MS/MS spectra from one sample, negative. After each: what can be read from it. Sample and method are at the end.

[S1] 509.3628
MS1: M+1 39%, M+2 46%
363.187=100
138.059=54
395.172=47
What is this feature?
Ion formula probably C27H54ClO6-. Another ion of the same compound would help confirm this. Some main peaks are unassigned, so the spectrum may be mixed. RT 624 s.

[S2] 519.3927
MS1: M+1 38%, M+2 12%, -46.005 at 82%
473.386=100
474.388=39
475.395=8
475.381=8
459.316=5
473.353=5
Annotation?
Ion formula C28H55O8-; adduct and structure open. This scan alone may not settle the call. RT 624 s.
Assigned peaks: 473.386 C27H53O6- (CH2O2 lost)

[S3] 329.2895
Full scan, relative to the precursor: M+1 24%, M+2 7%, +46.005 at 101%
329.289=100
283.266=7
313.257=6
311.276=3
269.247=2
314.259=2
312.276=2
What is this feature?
Ion formula probably C20H41OS-. This scan alone may not settle the call. RT 624 s.

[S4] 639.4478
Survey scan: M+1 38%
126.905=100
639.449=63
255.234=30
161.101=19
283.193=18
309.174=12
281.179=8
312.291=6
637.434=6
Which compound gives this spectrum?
Ion formula probably C36H63O9-. Another ion of the same compound would help confirm this. RT 626 s.

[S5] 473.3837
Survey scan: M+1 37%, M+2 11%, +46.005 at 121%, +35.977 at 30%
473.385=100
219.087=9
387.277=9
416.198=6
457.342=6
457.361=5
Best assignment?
Ion formula probably C27H53O6-. This scan alone may not settle the call. RT 626 s.
Assigned peaks: 473.385 C27H53O6- precursor; 387.277 C21H39O6- (C6H14 lost); 219.087 C9H15O6-

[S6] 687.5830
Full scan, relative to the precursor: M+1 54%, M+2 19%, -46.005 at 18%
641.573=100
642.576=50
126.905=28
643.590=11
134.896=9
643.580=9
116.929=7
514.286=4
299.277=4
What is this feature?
Reads as inorganic or metal-containing ion. RT 626 s.

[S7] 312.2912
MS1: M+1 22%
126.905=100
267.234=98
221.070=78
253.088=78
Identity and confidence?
Ion formula probably C19H38NO2-. Some main peaks are unassigned, so the spectrum may be mixed. RT 628 s.

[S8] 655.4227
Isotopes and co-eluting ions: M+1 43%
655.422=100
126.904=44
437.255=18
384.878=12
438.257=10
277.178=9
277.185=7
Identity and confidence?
Ion formula probably C39H59O8-. This scan alone may not settle the call. RT 628 s.

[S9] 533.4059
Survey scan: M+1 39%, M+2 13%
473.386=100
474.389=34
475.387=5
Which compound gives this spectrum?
Ion formula probably C29H57O8-. Another ion of the same compound would help confirm this. RT 628 s.
Assigned peaks: 473.386 C27H53O6- (C2H4O2 lost)

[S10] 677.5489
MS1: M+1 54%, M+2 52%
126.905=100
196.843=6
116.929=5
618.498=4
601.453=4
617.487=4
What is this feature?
Reads as inorganic or metal-containing ion. This scan alone may not settle the call. RT 632 s.

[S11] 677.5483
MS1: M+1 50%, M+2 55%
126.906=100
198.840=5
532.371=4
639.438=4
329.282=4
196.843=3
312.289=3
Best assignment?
Reads as inorganic or metal-containing ion. This scan alone may not settle the call. RT 634 s.

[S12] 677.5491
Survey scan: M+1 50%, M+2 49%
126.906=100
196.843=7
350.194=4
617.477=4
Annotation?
Reads as inorganic or metal-containing ion. This scan alone may not settle the call. RT 635 s.

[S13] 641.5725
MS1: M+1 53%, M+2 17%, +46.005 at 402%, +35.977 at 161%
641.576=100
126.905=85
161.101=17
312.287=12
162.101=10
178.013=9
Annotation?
Ion formula probably C39H77O6-. This scan alone may not settle the call. Some main peaks are unassigned, so the spectrum may be mixed. RT 637 s.

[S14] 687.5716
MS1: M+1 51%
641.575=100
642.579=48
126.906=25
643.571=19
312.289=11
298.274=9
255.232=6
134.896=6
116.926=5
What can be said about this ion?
Reads as inorganic or metal-containing ion. RT 637 s.

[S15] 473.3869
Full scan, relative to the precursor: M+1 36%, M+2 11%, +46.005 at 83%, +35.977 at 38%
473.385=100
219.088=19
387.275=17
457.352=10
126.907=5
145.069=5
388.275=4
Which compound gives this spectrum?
Ion formula C27H53O6-; adduct and structure open. This scan alone may not settle the call. RT 639 s.
Assigned peaks: 473.385 C27H53O6- precursor; 457.352 C26H49O6- (CH4 lost); 387.275 C21H39O6- (C6H14 lost); 219.088 C9H15O6-

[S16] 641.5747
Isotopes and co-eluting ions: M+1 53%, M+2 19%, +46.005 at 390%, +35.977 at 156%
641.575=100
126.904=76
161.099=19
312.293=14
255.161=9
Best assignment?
Ion formula probably C39H77O6-. This scan alone may not settle the call. Some main peaks are unassigned, so the spectrum may be mixed. RT 639 s.

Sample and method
Organism or sample type: Asparagopsis taxiformis
MS platform: Bruker timsTOF
Material: gametophyte thalli
Sampling year: 2022
Time: Fall
This injection: sample source: sample; fractiontype: B'
Dataset: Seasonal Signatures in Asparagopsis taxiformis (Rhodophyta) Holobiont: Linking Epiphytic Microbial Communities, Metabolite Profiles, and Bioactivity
